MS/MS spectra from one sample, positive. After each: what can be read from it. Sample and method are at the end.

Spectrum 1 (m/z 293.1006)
95.0852;3.27 197.0599;3.01 201.0908;6.75(C13H13O2+ (loss of C2H4O4)) 203.1060;3.08 207.0229;24.98 208.0266;4.20 209.0185;53.66 211.0746;4.26(C14H11O2+ (loss of CH6O4)) 213.0907;5.81(C14H13O2+ (loss of CH4O4)) 221.0116;8.67 227.0094;3.96 227.0315;6.40 229.0084;20.20 229.0856;23.75(C14H13O3+ (loss of CH2O2 + H2O)) 231.1004;3.87 232.0343;7.82 239.0222;5.49 239.0696;5.94(C15H11O3+ (loss of 3 H2O)) 253.0079;9.97 257.0804;100.00(C15H13O4+ (loss of 2 H2O)) 258.0842;8.98 269.0230;12.11 270.0420;3.72 271.0193;6.35 275.0909;36.72(C15H15O5+ (loss of H2O)) 275.1992;3.19 276.0942;3.51 283.0122;5.74 288.0522;7.13 289.0300;3.92 293.1006;15.66(C15H17O6+ precursor)
Assignment: Tentatively Altenuene, COc1cc(O)c2c(c1)C1=CC(O)C(O)CC1(C)OC2=O (C15H16O6, [M+H]+). Confidence 0.61. RT 100 s.
Candidates for C15H16O6 [M+H]+, with the chance of each: Altenuene, COc1cc(O)c2c(c1)C1=CC(O)C(O)CC1(C)OC2=O (0.61); none of these (0.39)

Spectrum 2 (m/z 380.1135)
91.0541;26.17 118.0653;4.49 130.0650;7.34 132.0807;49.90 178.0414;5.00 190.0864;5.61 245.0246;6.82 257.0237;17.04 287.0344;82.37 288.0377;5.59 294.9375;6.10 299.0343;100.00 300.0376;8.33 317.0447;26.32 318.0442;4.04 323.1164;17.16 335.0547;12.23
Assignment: Neutral losses: C2H7N to 335.0547. Small ions: 132.0807 C9H10N+, 130.0650 C9H8N+, 91.0541 C7H7+. Often a marker: 91.0541 (benzyl or tropylium); isomers are possible. Formula: undetermined. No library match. RT 101 s.

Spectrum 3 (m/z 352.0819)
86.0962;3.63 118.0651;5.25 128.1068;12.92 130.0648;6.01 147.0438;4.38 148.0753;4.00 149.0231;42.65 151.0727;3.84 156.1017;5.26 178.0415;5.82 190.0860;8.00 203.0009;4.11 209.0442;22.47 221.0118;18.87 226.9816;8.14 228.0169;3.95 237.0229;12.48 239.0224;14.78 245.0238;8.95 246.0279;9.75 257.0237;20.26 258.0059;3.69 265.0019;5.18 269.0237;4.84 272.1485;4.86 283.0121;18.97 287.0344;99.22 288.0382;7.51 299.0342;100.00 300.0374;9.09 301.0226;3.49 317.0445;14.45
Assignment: Reads as calcium adduct ion (CaC15H20O7+). Confidence 0.59. RT 102 s.

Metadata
Organism or sample type: Alternaria
MS platform: Q Exactive
Run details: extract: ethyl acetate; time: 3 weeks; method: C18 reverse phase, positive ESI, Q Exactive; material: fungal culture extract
Dataset: Chemical and Genetic Fungal Diversity
